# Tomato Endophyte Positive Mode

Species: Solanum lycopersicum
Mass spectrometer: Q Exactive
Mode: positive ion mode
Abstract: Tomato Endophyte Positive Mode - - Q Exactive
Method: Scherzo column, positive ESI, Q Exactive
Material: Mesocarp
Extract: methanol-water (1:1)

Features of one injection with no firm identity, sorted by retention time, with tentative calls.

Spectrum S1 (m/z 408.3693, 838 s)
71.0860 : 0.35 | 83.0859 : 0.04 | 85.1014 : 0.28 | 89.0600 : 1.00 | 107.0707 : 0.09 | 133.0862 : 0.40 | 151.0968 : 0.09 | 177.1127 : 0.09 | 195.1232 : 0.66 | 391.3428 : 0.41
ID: Tentatively 2-[2-[2-(2-tetradecoxyethoxy)ethoxy]ethoxy]ethanol, CCCCCCCCCCCCCCOCCOCCOCCOCCO or a related isomer (C22H46O5, [M+NH4]+). Likely class: Organooxygen compounds.
Candidates for C22H46O5 [M+NH4]+, with the chance of each: 2-[2-[2-(2-tetradecoxyethoxy)ethoxy]ethoxy]ethanol, CCCCCCCCCCCCCCOCCOCCOCCOCCO, p=0.68 | other, p=0.32
Peak formulas, by exact mass: m/z 391.3428 C22H47O5+ | m/z 195.1232 C8H19O5+ | m/z 151.0968 C6H15O4+ | m/z 107.0707 C4H11O3+ | m/z 85.1014 C6H13+ | m/z 83.0859 C6H11+ | m/z 71.0860 C5H11+

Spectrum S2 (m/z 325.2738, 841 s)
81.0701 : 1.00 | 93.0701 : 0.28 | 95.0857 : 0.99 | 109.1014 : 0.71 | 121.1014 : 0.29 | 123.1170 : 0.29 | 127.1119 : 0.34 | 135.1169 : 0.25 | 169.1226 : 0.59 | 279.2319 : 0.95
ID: Ion C20H37O3+, likely [M+H]+ of C20H36O3; structure open. Likely class: Fatty Acyls.
Peak formulas, by exact mass: m/z 279.2319 C18H31O2+ | m/z 169.1226 C10H17O2+ | m/z 135.1169 C10H15+ | m/z 127.1119 C8H15O+ | m/z 123.1170 C9H15+ | m/z 121.1014 C9H13+ | m/z 109.1014 C8H13+ | m/z 95.0857 C7H11+ | m/z 93.0701 C7H9+ | m/z 81.0701 C6H9+

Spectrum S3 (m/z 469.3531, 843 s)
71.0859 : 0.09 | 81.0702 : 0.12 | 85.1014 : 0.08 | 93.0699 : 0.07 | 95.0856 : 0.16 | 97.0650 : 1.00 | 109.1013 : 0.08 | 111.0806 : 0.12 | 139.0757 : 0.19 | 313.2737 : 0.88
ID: Ranked ion formulas (unconfirmed): C27H49O6+ (score 0.87, explains 97%). Top candidate: [M+H]+ of C27H48O6. Assuming C27H49O6+: main product ions: 313.2737 C19H37O3+, 139.0757 C8H11O2+, 111.0806 C7H11O+, 109.1013 C8H13+, 97.0650 C6H9O+, 95.0856 C7H11+, 93.0699 C7H9+, 85.1014 C6H13+, 81.0702 C6H9+, 71.0859 C5H11+.

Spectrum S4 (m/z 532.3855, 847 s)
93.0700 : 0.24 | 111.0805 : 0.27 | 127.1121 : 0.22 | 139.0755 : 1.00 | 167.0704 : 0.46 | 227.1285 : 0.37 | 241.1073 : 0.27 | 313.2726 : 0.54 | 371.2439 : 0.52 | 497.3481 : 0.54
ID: Ion formula probably C28H54NO8+.
Peak formulas, by exact mass: m/z 497.3481 C28H49O7+ | m/z 371.2439 C20H35O6+ | m/z 241.1073 C12H17O5+ | m/z 227.1285 C12H19O4+ | m/z 167.0704 C9H11O3+ | m/z 139.0755 C8H11O2+ | m/z 127.1121 C8H15O+ | m/z 111.0805 C7H11O+ | m/z 93.0700 C7H9+

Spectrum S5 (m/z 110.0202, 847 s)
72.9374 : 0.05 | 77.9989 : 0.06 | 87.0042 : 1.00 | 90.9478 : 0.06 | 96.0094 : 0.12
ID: Probably not a sample metabolite as such: magnesium adduct ion, MgC2H4N3O+.

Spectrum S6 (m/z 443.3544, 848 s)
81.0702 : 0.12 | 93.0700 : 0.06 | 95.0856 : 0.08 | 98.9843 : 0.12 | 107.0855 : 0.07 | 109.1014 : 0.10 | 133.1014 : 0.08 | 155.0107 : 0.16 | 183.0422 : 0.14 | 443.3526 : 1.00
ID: Ion formula probably C29H47O3+. This scan alone may not settle the call.
Peak formulas, by exact mass: m/z 443.3526 C29H47O3+ precursor | m/z 133.1014 C10H13+ | m/z 109.1014 C8H13+ | m/z 107.0855 C8H11+ | m/z 95.0856 C7H11+ | m/z 93.0700 C7H9+ | m/z 81.0702 C6H9+

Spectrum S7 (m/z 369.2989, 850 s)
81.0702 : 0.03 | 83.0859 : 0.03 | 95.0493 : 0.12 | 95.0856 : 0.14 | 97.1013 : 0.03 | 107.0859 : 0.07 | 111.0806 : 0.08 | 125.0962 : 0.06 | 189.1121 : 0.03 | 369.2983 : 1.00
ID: Ion formula probably C22H41O4+. This scan alone may not settle the call.
Candidates for C22H40O4 [M+H]+, with the chance of each: diethyl (Z)-octadec-9-enedioate, CCOC(=O)CCCCCCCC=CCCCCCCCC(=O)OCC, p=0.22 | other, p=0.78
Peak formulas, by exact mass: m/z 369.2983 C22H41O4+ precursor | m/z 189.1121 C9H17O4+ | m/z 125.0962 C8H13O+ | m/z 111.0806 C7H11O+ | m/z 107.0859 C8H11+ | m/z 97.1013 C7H13+ | m/z 95.0856 C7H11+ | m/z 95.0493 C6H7O+ | m/z 83.0859 C6H11+ | m/z 81.0702 C6H9+

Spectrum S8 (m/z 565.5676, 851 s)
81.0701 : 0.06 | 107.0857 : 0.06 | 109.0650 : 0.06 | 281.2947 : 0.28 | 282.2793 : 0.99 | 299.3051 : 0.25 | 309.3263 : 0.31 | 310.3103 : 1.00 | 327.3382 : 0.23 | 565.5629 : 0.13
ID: [M+H]+ of C36H72N2O2; probably N-[2-(hexadecanoylamino)ethyl]octadecanamide, CCCCCCCCCCCCCCCCCC(=O)NCCNC(=O)CCCCCCCCCCCCCCC or a near isomer.
Candidates for C36H72N2O2 [M+H]+, with the chance of each: N-[2-(hexadecanoylamino)ethyl]octadecanamide, CCCCCCCCCCCCCCCCCC(=O)NCCNC(=O)CCCCCCCCCCCCCCC, p=0.72 | other, p=0.28
Peak formulas, by exact mass: m/z 565.5629 C36H73N2O2+ precursor | m/z 327.3382 C20H43N2O+ | m/z 310.3103 C20H40NO+ | m/z 309.3263 C20H41N2+ | m/z 299.3051 C18H39N2O+ | m/z 282.2793 C18H36NO+ | m/z 281.2947 C18H37N2+ | m/z 109.0650 C7H9O+ | m/z 107.0857 C8H11+ | m/z 81.0701 C6H9+

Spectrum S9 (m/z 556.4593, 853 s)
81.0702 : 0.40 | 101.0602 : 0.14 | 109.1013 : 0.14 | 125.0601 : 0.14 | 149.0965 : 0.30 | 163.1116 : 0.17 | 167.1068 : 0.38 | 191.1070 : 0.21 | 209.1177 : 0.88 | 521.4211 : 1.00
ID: Ion C32H62NO6+, likely [M+NH4]+ of C32H58O6; structure open.
Peak formulas, by exact mass: m/z 521.4211 C32H57O5+ | m/z 209.1177 C12H17O3+ | m/z 191.1070 C12H15O2+ | m/z 167.1068 C10H15O2+ | m/z 163.1116 C11H15O+ | m/z 149.0965 C10H13O+ | m/z 125.0601 C7H9O2+ | m/z 109.1013 C8H13+ | m/z 101.0602 C5H9O2+ | m/z 81.0702 C6H9+

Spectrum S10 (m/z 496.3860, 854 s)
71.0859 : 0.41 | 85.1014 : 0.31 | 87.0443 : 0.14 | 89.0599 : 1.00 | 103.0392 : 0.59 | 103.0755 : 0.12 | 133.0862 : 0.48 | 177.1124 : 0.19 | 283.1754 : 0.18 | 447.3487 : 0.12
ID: Tentatively CCCCCCCCCCCCCOCCOCCOCCOCCOCCOCC(=O)O or a related isomer (C25H50O8, [M+NH4]+). Likely class: Carboxylic acids and derivatives.
Candidates for C25H50O8 [M+NH4]+, with the chance of each: CCCCCCCCCCCCCOCCOCCOCCOCCOCCOCC(=O)O, p=0.57 | other, p=0.43
Peak formulas, by exact mass: m/z 283.1754 C12H27O7+ | m/z 177.1124 C8H17O4+ | m/z 133.0862 C6H13O3+ | m/z 103.0755 C5H11O2+ | m/z 103.0392 C4H7O3+ | m/z 89.0599 C4H9O2+ | m/z 87.0443 C4H7O2+ | m/z 85.1014 C6H13+ | m/z 71.0859 C5H11+

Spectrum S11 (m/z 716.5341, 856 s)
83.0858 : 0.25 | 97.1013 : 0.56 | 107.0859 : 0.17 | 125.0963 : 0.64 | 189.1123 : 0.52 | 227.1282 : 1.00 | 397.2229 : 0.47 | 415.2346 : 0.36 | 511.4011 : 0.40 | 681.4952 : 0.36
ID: Ion formula probably C39H74NO10+.
Peak formulas, by exact mass: m/z 681.4952 C39H69O9+ | m/z 511.4011 C30H55O6+ | m/z 415.2346 C21H35O8+ | m/z 227.1282 C12H19O4+ | m/z 189.1123 C9H17O4+ | m/z 125.0963 C8H13O+ | m/z 107.0859 C8H11+ | m/z 97.1013 C7H13+ | m/z 83.0858 C6H11+

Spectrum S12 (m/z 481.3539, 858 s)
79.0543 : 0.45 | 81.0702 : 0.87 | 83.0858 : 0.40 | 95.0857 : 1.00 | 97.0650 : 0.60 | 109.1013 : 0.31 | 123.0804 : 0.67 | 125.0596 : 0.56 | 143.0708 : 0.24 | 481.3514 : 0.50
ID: Ion formula probably C28H49O6+. May be an in-source fragment.
Peak formulas, by exact mass: m/z 481.3514 C28H49O6+ precursor | m/z 143.0708 C7H11O3+ | m/z 125.0596 C7H9O2+ | m/z 123.0804 C8H11O+ | m/z 109.1013 C8H13+ | m/z 97.0650 C6H9O+ | m/z 95.0857 C7H11+ | m/z 83.0858 C6H11+ | m/z 81.0702 C6H9+ | m/z 79.0543 C6H7+

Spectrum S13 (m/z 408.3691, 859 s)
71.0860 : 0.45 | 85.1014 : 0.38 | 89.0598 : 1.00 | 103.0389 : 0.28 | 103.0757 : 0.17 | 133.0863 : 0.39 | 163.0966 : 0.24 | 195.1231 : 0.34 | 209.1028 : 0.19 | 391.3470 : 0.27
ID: Tentatively 2-[2-[2-(2-tetradecoxyethoxy)ethoxy]ethoxy]ethanol, CCCCCCCCCCCCCCOCCOCCOCCOCCO or a related isomer (C22H46O5, [M+NH4]+). Likely class: Organooxygen compounds.
Candidates for C22H46O5 [M+NH4]+, with the chance of each: 2-[2-[2-(2-tetradecoxyethoxy)ethoxy]ethoxy]ethanol, CCCCCCCCCCCCCCOCCOCCOCCOCCO, p=0.20 | other, p=0.80
Peak formulas, by exact mass: m/z 195.1231 C8H19O5+ | m/z 163.0966 C7H15O4+ | m/z 103.0757 C5H11O2+ | m/z 103.0389 C4H7O3+ | m/z 85.1014 C6H13+ | m/z 71.0860 C5H11+

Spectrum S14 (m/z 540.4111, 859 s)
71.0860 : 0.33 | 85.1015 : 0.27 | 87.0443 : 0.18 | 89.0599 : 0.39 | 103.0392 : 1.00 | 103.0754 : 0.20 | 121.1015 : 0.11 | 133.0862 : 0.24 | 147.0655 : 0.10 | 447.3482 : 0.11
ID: Tentatively CCCCCCCCCCCCCOCCOCCOCCOCCOCCOCCOCC(=O)O or a related isomer (C27H54O9, [M+NH4]+). Likely class: Carboxylic acids and derivatives.
Candidates for C27H54O9 [M+NH4]+, with the chance of each: CCCCCCCCCCCCCOCCOCCOCCOCCOCCOCCOCC(=O)O, p=0.63 | other, p=0.37
Peak formulas, by exact mass: m/z 147.0655 C6H11O4+ | m/z 133.0862 C6H13O3+ | m/z 121.1015 C9H13+ | m/z 103.0754 C5H11O2+ | m/z 103.0392 C4H7O3+ | m/z 89.0599 C4H9O2+ | m/z 87.0443 C4H7O2+ | m/z 85.1015 C6H13+ | m/z 71.0860 C5H11+

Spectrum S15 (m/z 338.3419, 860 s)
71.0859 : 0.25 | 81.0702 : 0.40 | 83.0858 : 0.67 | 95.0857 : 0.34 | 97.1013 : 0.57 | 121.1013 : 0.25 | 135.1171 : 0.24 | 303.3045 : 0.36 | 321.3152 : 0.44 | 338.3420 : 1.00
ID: Ion C22H44NO+, likely [M+H]+ of C22H43NO; structure open. Likely class: Fatty Acyls.
Peak formulas, by exact mass: m/z 338.3420 C22H44NO+ precursor | m/z 321.3152 C22H41O+ | m/z 303.3045 C22H39+ | m/z 135.1171 C10H15+ | m/z 121.1013 C9H13+ | m/z 97.1013 C7H13+ | m/z 95.0857 C7H11+ | m/z 83.0858 C6H11+ | m/z 81.0702 C6H9+ | m/z 71.0859 C5H11+
